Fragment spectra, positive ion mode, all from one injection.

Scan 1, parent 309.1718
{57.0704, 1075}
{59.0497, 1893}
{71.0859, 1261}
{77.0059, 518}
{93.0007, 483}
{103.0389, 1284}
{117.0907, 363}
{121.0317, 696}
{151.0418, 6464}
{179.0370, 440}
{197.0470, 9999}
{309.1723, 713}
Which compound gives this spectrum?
Tentative formulas, best first: C14H29O5S+, score 0.66. If right, neutral C14H28O5S, [M+H]+. If C14H29O5S+: assigned ions: 197.0470 C6H13O5S+, 179.0370 C6H11O4S+, 151.0418 C5H11O3S+, 121.0317 C4H9O2S+, 103.0389 C4H7O3+, 93.0007 C2H5O2S+, 77.0059 C2H5OS+, 71.0859 C5H11+, 59.0497 C3H7O+, 57.0704 C4H9+. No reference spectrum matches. It comes off at 15.5 min.

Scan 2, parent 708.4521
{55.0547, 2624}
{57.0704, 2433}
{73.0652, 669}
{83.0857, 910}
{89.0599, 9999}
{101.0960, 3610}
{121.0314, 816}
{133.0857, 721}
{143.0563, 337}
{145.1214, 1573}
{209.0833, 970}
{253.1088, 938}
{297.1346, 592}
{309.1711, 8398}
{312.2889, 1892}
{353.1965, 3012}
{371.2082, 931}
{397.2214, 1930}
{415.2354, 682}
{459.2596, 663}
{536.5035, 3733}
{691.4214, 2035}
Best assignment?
C32H70NO13S+; most likely C32H66O13S as [M+NH4]+. No structure assigned. Confidence 0.75. It comes off at 15.6 min.
Candidates for C32H66O13S [M+NH4]+, with the chance of each: CCCCCCS(=O)(=O)CCOCCOCCOCCOCCOCCOCCOCCOCCOCCOCCOCCCC (in silico), p=6%; CCCCOCCOCCOCCOCCOCCOCCOCCOCCCCS(=O)(=O)CCOCCOCCOCCCC (in silico), p=4%; CCCCCCCCS(=O)(=O)OCCOCCOCCOCCOCCOCCOCCOCCOCCOCCOCCCC (in silico), p=3%; none of these, p=87%
Peaks: 459.2596 C20H43O9S+; 415.2354 C18H39O8S+; 371.2082 C16H35O7S+; 353.1965 C19H29O6+; 312.2889 C19H38NO2+; 309.1711 C14H29O5S+; 209.0833 C8H17O4S+; 145.1214 C8H17O2+; 133.0857 C6H13O3+; 121.0314 C4H9O2S+; 101.0960 C6H13O+; 89.0599 C4H9O2+; 83.0857 C6H11+; 73.0652 C4H9O+; 57.0704 C4H9+; 55.0547 C4H7+

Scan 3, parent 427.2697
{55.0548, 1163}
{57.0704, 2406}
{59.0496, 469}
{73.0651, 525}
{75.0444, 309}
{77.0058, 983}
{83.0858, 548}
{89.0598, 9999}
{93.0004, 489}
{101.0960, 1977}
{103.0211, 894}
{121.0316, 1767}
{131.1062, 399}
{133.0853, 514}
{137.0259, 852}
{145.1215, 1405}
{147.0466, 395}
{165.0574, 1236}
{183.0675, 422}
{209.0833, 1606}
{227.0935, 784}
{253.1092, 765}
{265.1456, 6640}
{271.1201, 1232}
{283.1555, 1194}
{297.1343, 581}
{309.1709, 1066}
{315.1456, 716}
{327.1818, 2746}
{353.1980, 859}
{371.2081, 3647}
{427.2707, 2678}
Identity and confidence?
C20H43O7S+; most likely C20H42O7S as [M+H]+. No structure assigned. Likely class: Organooxygen compounds. Confidence 0.81. It comes off at 15.6 min.
Candidates for C20H42O7S [M+H]+, with the chance of each: CCCCOCCOCCOCCS(=O)CCOCCOCCOCCCC (in silico), p=11%; none of these, p=89%
Peaks: 427.2707 C20H43O7S+ precursor; 371.2081 C16H35O7S+; 353.1980 C16H33O6S+; 327.1818 C14H31O6S+; 315.1456 C12H27O7S+; 283.1555 C12H27O5S+; 271.1201 C10H23O6S+; 265.1456 C12H25O4S+; 253.1092 C10H21O5S+; 227.0935 C8H19O5S+; 209.0833 C8H17O4S+; 183.0675 C6H15O4S+; 165.0574 C6H13O3S+; 145.1215 C8H17O2+; 137.0259 C4H9O3S+; 133.0853 C6H13O3+; 121.0316 C4H9O2S+; 103.0211 C4H7OS+; 101.0960 C6H13O+; 93.0004 C2H5O2S+; 89.0598 C4H9O2+; 83.0858 C6H11+; 77.0058 C2H5OS+; 73.0651 C4H9O+; 59.0496 C3H7O+; 57.0704 C4H9+; 55.0548 C4H7+

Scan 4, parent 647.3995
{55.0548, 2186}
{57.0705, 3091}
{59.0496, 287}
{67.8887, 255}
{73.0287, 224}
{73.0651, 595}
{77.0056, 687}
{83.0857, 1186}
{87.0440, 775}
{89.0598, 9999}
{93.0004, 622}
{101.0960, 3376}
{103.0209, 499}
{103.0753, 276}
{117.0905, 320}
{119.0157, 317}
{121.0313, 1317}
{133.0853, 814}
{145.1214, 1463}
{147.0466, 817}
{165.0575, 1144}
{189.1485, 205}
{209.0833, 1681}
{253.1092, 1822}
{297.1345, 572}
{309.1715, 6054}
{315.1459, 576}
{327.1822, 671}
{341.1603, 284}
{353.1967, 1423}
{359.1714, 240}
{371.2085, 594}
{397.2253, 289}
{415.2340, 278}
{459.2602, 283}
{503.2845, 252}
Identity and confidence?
By mass alone: 101.0960 C6H13O+, 89.0598 C4H9O2+, 87.0440 C4H7O2+, 83.0857 C6H11+, 73.0651 C4H9O+, 57.0705 C4H9+, 55.0548 C4H7+. Possible markers: 89.0598 (polyethylene glycol unit). No formula scored well. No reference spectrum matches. It comes off at 15.6 min.

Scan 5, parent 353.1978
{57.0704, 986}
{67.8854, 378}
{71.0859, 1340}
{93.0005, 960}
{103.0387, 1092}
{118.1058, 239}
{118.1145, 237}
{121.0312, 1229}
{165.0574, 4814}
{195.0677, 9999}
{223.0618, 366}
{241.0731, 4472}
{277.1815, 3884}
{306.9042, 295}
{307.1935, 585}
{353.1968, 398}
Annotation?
Tentative composition C16H33O6S+. Confidence 0.51. It comes off at 15.4 min.
Peaks: 353.1968 C16H33O6S+ precursor; 307.1935 C15H31O4S+; 277.1815 C14H29O3S+; 241.0731 C8H17O6S+; 195.0677 C7H15O4S+; 165.0574 C6H13O3S+; 121.0312 C4H9O2S+; 103.0387 C4H7O3+; 93.0005 C2H5O2S+; 71.0859 C5H11+; 57.0704 C4H9+

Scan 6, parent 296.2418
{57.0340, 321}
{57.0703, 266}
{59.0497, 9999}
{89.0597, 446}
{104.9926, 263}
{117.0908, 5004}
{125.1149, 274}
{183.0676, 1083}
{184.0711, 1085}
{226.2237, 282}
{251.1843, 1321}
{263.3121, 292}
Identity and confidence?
Tentative composition C14H34NO5+. Confidence 0.71. It comes off at 15.5 min.
Candidates for C14H30O5 [M+NH4]+, with the chance of each: CCOCC(C)OCC(C)OCC(C)OCC(C)O, p=27%; 2-[2-[2-(2-ethoxypropoxy)propoxy]propoxy]propan-1-ol, CCOC(C)COC(C)COC(C)COC(C)CO, p=8%; CCOCCCOCCCOCCCOCCCO (in silico), p=3%; none of these, p=62%
Peaks: 251.1843 C12H27O5+; 117.0908 C6H13O2+; 89.0597 C4H9O2+; 59.0497 C3H7O+

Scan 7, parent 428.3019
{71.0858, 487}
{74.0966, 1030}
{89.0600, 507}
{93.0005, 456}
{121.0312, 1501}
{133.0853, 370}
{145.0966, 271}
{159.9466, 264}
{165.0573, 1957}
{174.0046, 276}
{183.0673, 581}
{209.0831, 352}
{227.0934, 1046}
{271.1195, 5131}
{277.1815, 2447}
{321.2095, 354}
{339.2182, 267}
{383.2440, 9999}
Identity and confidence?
By mass alone: 89.0600 C4H9O2+, 74.0966 C4H12N+. No formula scored well. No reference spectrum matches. It comes off at 15.3 min.

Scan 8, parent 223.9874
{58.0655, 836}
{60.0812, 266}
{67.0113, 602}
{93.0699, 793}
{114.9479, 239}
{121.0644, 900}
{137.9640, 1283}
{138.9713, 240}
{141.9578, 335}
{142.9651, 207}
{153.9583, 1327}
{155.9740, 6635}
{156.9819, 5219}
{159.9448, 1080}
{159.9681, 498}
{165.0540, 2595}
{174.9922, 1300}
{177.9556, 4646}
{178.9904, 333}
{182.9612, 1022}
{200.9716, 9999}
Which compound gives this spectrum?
Reads as inorganic or metal-containing ion. Confidence 0.80. It comes off at 15.3 min.

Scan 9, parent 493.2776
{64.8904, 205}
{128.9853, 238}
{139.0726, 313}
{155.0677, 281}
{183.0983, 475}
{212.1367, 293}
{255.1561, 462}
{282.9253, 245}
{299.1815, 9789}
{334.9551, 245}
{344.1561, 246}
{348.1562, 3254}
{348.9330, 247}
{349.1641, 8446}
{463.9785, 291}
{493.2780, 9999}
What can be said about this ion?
C22H46NaO8S+; most likely C22H46O8S as [M+Na]+. No structure assigned. Confidence 0.78. It comes off at 15.6 min.
Candidates for C22H46O8S [M+Na]+, with the chance of each: CCCCOCCOCCOCCOCCOCCS(=O)CCOCCOCCCC (in silico), p=19%; none of these, p=81%
Peaks: 493.2780 C22H46NaO8S+ precursor; 349.1641 C14H30NaO6S+; 299.1815 C14H28NaO5+; 255.1561 C12H24NaO4+; 183.0983 C8H16NaO3+

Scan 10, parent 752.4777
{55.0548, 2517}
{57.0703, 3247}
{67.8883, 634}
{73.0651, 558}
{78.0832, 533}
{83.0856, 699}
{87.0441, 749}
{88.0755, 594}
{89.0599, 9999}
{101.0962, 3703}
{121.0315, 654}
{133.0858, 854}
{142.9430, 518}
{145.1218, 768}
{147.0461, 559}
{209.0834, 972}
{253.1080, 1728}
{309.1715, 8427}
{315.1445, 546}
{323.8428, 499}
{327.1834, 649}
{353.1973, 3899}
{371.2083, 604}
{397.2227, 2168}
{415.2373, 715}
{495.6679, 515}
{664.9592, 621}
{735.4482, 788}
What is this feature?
Tentative composition C34H74NO14S+. Confidence 0.58. It comes off at 15.6 min.
Peaks: 397.2227 C21H33O7+; 371.2083 C16H35O7S+; 353.1973 C16H33O6S+; 327.1834 C14H31O6S+; 315.1445 C15H23O7+; 309.1715 C14H29O5S+; 209.0834 C8H17O4S+; 145.1218 C8H17O2+; 133.0858 C6H13O3+; 121.0315 C4H9O2S+; 101.0962 C6H13O+; 89.0599 C4H9O2+; 87.0441 C4H7O2+; 83.0856 C6H11+; 73.0651 C4H9O+; 57.0703 C4H9+; 55.0548 C4H7+

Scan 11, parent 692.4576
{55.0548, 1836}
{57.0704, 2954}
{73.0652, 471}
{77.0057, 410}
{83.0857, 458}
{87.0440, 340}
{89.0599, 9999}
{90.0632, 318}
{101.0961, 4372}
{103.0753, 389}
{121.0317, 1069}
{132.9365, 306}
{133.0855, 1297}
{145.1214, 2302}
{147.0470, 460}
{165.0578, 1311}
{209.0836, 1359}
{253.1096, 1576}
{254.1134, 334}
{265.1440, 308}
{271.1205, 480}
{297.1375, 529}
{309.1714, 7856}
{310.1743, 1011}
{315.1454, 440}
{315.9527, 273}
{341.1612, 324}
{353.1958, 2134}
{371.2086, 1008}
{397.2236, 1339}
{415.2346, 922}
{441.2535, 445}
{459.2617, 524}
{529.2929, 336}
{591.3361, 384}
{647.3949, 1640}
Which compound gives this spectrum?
By mass alone: 133.0855 C6H13O3+, 101.0961 C6H13O+, 89.0599 C4H9O2+, 57.0704 C4H9+, 55.0548 C4H7+. Possible markers: 89.0599 (polyethylene glycol unit). No formula scored well. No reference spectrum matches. It comes off at 15.6 min.

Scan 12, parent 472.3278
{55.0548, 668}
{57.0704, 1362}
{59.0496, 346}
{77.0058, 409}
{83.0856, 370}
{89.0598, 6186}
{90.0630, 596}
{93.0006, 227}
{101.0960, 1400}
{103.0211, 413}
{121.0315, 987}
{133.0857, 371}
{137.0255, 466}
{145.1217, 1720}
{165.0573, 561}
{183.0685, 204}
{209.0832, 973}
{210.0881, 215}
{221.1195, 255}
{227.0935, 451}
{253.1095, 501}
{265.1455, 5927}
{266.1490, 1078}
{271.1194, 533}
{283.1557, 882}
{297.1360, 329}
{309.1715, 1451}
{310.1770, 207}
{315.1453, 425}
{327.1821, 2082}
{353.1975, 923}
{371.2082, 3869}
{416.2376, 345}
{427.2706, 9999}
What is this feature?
Neutral losses: C2H7N to 427.2706. By mass alone: 101.0960 C6H13O+, 89.0598 C4H9O2+, 57.0704 C4H9+, 55.0548 C4H7+. Possible markers: 89.0598 (polyethylene glycol unit). No formula scored well. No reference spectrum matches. It comes off at 15.6 min.

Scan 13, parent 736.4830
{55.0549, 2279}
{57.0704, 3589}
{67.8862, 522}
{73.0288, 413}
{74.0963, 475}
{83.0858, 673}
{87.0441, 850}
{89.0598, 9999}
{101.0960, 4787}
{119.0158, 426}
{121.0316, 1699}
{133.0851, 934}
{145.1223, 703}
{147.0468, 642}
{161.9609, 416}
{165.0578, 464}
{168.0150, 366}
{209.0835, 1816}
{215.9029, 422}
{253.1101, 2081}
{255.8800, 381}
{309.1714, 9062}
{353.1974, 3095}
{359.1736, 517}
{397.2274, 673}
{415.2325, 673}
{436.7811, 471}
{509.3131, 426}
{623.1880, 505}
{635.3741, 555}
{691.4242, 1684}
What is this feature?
By mass alone: 145.1223 C8H17O2+, 101.0960 C6H13O+, 89.0598 C4H9O2+, 87.0441 C4H7O2+, 83.0858 C6H11+, 57.0704 C4H9+, 55.0549 C4H7+. Possible markers: 89.0598 (polyethylene glycol unit). No formula scored well. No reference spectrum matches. It comes off at 15.6 min.

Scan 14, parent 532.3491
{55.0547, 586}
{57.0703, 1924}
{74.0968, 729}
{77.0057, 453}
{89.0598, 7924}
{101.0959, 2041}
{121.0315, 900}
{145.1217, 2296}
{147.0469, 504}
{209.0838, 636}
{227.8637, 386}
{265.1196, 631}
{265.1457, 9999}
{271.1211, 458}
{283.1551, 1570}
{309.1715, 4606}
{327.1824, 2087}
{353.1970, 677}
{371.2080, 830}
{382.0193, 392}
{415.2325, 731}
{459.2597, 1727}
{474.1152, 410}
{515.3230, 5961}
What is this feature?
C24H54NO9S+; most likely C24H50O9S as [M+NH4]+. No structure assigned. Confidence 0.76. It comes off at 15.6 min.
Peaks: 515.3230 C24H51O9S+; 459.2597 C20H43O9S+; 371.2080 C16H35O7S+; 327.1824 C14H31O6S+; 271.1211 C10H23O6S+; 265.1457 C12H25O4S+; 209.0838 C8H17O4S+; 147.0469 C6H11O2S+; 145.1217 C8H17O2+; 121.0315 C4H9O2S+; 101.0959 C6H13O+; 89.0598 C4H9O2+; 77.0057 C2H5OS+; 57.0703 C4H9+; 55.0547 C4H7+

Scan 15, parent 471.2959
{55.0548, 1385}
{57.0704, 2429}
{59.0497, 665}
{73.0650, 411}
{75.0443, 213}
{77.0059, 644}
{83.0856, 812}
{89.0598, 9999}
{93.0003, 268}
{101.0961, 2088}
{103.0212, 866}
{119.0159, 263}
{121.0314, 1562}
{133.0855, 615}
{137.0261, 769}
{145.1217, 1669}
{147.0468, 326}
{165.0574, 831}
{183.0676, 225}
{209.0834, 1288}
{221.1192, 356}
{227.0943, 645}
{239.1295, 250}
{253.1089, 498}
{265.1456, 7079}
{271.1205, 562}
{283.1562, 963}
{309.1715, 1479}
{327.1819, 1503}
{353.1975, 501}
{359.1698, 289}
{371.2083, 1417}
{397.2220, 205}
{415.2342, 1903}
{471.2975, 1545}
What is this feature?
C22H47O8S+; most likely C22H46O8S as [M+H]+. No structure assigned. This ion alone may not settle the call. Confidence 0.73. It comes off at 15.6 min.
Peaks: 471.2975 C22H47O8S+ precursor; 415.2342 C18H39O8S+; 371.2083 C16H35O7S+; 353.1975 C16H33O6S+; 327.1819 C14H31O6S+; 309.1715 C14H29O5S+; 283.1562 C12H27O5S+; 271.1205 C10H23O6S+; 265.1456 C12H25O4S+; 253.1089 C10H21O5S+; 227.0943 C8H19O5S+; 209.0834 C8H17O4S+; 165.0574 C6H13O3S+; 145.1217 C8H17O2+; 137.0261 C4H9O3S+; 133.0855 C6H13O3+; 121.0314 C4H9O2S+; 103.0212 C4H7OS+; 101.0961 C6H13O+; 89.0598 C4H9O2+; 83.0856 C6H11+; 77.0059 C2H5OS+; 73.0650 C4H9O+; 59.0497 C3H7O+; 57.0704 C4H9+; 55.0548 C4H7+

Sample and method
Organism or sample type: Erythrobacter aquimaris
Instrument: Q Exactive Plus
Preparation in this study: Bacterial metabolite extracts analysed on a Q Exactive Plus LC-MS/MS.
Material: bacterial metabolite extract
Setting: Wadden Sea isolate
Dataset: microbeMASST submission MPI Bremen
MassIVE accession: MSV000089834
